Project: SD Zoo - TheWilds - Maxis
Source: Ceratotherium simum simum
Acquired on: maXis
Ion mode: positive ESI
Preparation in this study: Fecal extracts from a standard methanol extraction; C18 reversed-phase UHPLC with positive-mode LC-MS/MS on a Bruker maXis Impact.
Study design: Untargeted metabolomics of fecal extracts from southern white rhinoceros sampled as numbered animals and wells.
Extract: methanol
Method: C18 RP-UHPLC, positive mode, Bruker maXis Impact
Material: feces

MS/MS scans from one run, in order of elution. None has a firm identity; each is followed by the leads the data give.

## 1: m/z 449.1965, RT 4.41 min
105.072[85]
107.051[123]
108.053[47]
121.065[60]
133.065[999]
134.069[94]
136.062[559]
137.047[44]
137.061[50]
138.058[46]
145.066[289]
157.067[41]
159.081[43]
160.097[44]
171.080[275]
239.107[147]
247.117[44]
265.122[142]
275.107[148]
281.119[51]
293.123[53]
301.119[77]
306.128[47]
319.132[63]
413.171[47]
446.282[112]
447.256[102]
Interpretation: Ion C27H29O6+, likely [M+H]+ of C27H28O6; structure open.
Annotated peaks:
- 105.072 C8H9+
- 107.051 C7H7O+
- 121.065 C8H9O+
- 133.065 C9H9O+
- 137.047 C4H9O5+
- 137.061 C8H9O2+
- 145.066 C10H9O+
- 157.067 C11H9O+
- 159.081 C11H11O+
- 171.080 C12H11O+
- 239.107 C16H15O2+
- 247.117 C11H19O6+
- 265.122 C18H17O2+ (loss of C9H12O4)
- 275.107 C19H15O2+ (loss of C8H14O4)
- 281.119 C18H17O3+ (loss of C9H12O3)
- 319.132 C21H19O3+ (loss of C6H10O3)

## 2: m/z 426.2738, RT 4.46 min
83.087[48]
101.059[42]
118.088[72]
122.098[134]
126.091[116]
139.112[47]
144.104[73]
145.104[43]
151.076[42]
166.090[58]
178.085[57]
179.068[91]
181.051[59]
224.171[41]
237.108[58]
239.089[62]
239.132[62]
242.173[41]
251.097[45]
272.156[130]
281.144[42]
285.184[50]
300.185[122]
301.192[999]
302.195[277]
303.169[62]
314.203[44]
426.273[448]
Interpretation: Fragments with one fitting formula: 122.098 C8H12N+, 118.088 C5H12NO2+.

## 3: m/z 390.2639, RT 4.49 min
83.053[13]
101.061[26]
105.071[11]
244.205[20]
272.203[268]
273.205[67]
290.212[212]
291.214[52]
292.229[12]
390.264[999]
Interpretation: Ion C23H36NO4+, likely [M+H]+ of C23H35NO4; structure open.
Annotated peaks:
- 101.061 C5H9O2+
- 105.071 C8H9+
- 272.203 C18H26NO+ (loss of C5H10O3)
- 290.212 C18H28NO2+ (loss of C5H8O2)
- 292.229 C18H30NO2+ (loss of C5H6O2)
- 390.264 C23H36NO4+ precursor

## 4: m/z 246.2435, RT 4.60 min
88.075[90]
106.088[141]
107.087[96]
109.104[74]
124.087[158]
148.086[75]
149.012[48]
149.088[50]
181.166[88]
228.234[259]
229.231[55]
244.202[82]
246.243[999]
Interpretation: Ion formula C14H32NO2+; adduct and structure open. This scan alone may not settle the call.

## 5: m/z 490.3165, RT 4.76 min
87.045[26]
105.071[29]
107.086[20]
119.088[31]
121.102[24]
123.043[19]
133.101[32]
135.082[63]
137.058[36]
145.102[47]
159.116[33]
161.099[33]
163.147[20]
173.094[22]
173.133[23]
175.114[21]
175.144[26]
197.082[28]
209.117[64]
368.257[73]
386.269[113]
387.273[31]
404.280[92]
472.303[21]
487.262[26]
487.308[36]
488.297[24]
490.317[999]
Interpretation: Tentative composition C28H44NO6+.
Annotated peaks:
- 87.045 C4H7O2+
- 105.071 C8H9+
- 107.086 C8H11+
- 121.102 C9H13+
- 133.101 C10H13+
- 135.082 C9H11O+
- 145.102 C11H13+
- 159.116 C12H15+
- 163.147 C12H19+
- 173.133 C13H17+
- 175.114 C12H15O+
- 197.082 C10H13O4+
- 209.117 C12H17O3+
- 386.269 C24H36NO3+ (loss of C4H8O3)
- 404.280 C24H38NO4+ (loss of C4H6O2)
- 472.303 C28H42NO5+ (loss of H2O)
- 490.317 C28H44NO6+ precursor
Structure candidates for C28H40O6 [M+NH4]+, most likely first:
- 7% Dihydrowithaferin A, CC1=C(CO)C(=O)OC(C(C)C2CCC3C4CC5OC56C(O)CCC(=O)C6(C)C4CCC23C)C1
- 4% CC(CC(O)C(C)C1CCC2C3CC4OC45C(O)CCC(=O)C5(C)C3CCC12C)=C1COC1=O
- 89% other

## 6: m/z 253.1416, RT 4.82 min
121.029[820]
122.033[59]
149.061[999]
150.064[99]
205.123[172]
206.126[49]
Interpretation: Ion formula C12H22NaO4+; adduct and structure open. Another ion of the same compound would help confirm this.

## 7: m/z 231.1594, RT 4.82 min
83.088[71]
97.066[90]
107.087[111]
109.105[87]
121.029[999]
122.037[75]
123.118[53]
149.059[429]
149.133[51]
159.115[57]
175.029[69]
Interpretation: Ion formula C12H23O4+; adduct and structure open.

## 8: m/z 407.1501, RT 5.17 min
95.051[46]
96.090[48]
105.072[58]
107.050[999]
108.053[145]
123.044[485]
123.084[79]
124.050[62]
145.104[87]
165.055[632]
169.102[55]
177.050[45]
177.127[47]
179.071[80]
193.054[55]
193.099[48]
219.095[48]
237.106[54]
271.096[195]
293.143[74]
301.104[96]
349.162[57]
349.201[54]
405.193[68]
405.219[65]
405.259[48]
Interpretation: Ion C24H23O6+, likely [M+H]+ of C24H22O6; structure open.
Annotated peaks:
- 95.051 C6H7O+
- 105.072 C8H9+
- 107.050 C7H7O+
- 165.055 C9H9O3+
- 169.102 C13H13+
- 177.127 C12H17O+
- 179.071 C10H11O3+
- 271.096 C16H15O4+ (loss of C8H8O2)

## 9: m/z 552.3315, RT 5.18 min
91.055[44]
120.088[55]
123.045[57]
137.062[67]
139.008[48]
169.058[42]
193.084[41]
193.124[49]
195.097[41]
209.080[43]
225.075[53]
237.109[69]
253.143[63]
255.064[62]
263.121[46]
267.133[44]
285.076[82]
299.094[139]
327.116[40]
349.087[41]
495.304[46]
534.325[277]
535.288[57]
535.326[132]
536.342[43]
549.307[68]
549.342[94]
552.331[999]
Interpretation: Tentative composition C33H46NO6+. This scan alone may not settle the call.
Annotated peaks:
- 91.055 C7H7+
- 137.062 C8H9O2+
- 193.124 C12H17O2+
- 209.080 C11H13O4+
- 225.075 C11H13O5+
- 253.143 C14H21O4+
- 255.064 C15H11O4+
- 285.076 C16H13O5+
- 299.094 C17H15O5+
- 534.325 C33H44NO5+ (loss of H2O)
- 552.331 C33H46NO6+ precursor

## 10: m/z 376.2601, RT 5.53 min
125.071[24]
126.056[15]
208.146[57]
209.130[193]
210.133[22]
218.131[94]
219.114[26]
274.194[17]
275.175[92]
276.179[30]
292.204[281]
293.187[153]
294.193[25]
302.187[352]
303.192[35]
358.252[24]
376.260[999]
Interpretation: [M+H]+ of C21H33N3O3, probably CC(C)(C)C(=O)Nc1cc(NC(=O)C(C)(C)C)cc(NC(=O)C(C)(C)C)c1. Likely class: Benzene and substituted derivatives.
Annotated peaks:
- 125.071 C6H9N2O+
- 126.056 C6H8NO2+
- 208.146 C11H18N3O+ (loss of C10H16O2)
- 209.130 C11H17N2O2+ (loss of C10H17NO)
- 218.131 C12H16N3O+ (loss of C9H18O2)
- 219.114 C12H15N2O2+ (loss of C9H19NO)
- 274.194 C16H24N3O+ (loss of C5H10O2)
- 275.175 C16H23N2O2+ (piece *c1cc(NC(=O)C(C)(C)C)cc(NC(=O)C(C)(C)C)c1)
- 292.204 C16H26N3O2+ (piece *Nc1cc(NC(=O)C(C)(C)C)cc(NC(=O)C(C)(C)C)c1)
- 293.187 C16H25N2O3+ (loss of C5H9N)
- 302.187 C17H24N3O2+ (loss of C4H10O)
- 358.252 C21H32N3O2+ (loss of H2O)
- 376.260 C21H34N3O3+ precursor
Structure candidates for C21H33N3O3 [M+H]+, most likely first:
- 71% CC(C)(C)C(=O)Nc1cc(NC(=O)C(C)(C)C)cc(NC(=O)C(C)(C)C)c1
- 29% other

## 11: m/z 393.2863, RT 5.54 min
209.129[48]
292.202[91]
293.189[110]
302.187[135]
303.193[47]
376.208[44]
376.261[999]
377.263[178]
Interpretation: [M+NH4]+ of C21H33N3O3; best candidate, uncertain: CC(C)(C)C(=O)Nc1cc(NC(=O)C(C)(C)C)cc(NC(=O)C(C)(C)C)c1. Likely class: Benzene and substituted derivatives.
Annotated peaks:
- 209.129 C11H17N2O2+ (loss of C10H20N2O)
- 292.202 C16H26N3O2+ (loss of C5H11NO)
- 293.189 C16H25N2O3+ (loss of C5H12N2)
- 376.261 C21H34N3O3+ (loss of NH3)
Structure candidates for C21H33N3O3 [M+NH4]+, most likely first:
- 67% CC(C)(C)C(=O)Nc1cc(NC(=O)C(C)(C)C)cc(NC(=O)C(C)(C)C)c1
- 5% N-[3,5-bis(2-methylbutanoylamino)phenyl]-2-methylbutanamide, CCC(C)C(=O)Nc1cc(NC(=O)C(C)CC)cc(NC(=O)C(C)CC)c1
- 28% other

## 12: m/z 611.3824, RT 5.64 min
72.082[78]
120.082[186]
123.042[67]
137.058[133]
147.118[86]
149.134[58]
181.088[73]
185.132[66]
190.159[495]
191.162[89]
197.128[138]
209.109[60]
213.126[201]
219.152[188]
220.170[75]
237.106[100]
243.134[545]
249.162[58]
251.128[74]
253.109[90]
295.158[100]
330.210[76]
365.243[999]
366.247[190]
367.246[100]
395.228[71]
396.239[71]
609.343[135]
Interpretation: Fragments with one fitting formula: 149.134 C11H17+, 72.082 C4H10N+.

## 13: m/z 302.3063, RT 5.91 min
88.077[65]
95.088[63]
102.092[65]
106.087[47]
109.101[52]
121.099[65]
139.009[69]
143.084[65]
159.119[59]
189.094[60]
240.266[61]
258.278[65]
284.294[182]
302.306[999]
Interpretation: Ion C18H40NO2+, likely [M+H]+ of C18H39NO2; structure open.
Annotated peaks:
- 88.077 C4H10NO+
- 95.088 C7H11+
- 102.092 C5H12NO+
- 106.087 C4H12NO2+ (loss of C14H28)
- 109.101 C8H13+ (loss of C10H27NO2)
- 258.278 C16H36NO+ (loss of C2H4O)
- 284.294 C18H38NO+ (loss of H2O)
- 302.306 C18H40NO2+ precursor
Structure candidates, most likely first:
- 7% 2,2'-(Tetradecylimino)diethanol, CCCCCCCCCCCCCCN(CCO)CCO as [M+H]+
- 4% stearic acid, CCCCCCCCCCCCCCCCCC(=O)O as [M+NH4]+
- 89% other

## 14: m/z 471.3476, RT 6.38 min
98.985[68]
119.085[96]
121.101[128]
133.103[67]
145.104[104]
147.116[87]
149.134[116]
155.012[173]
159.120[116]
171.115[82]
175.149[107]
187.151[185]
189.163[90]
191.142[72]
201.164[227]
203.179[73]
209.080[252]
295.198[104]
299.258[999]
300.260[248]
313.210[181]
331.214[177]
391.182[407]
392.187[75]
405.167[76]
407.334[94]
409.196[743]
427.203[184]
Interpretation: Tentative composition C30H47O4+. This scan alone may not settle the call. Much of the strong signal is not assigned to this ion.

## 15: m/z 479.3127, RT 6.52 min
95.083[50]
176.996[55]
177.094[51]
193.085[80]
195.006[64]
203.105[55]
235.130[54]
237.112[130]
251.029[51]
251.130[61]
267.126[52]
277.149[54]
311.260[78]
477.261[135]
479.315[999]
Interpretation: Tentative composition C29H44NaO4+. Another ion of the same compound would help confirm this.
Annotated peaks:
- 177.094 C11H13O2+
- 203.105 C11H16NaO2+
- 235.130 C12H20NaO3+
- 251.130 C14H19O4+
- 479.315 C29H44NaO4+ precursor
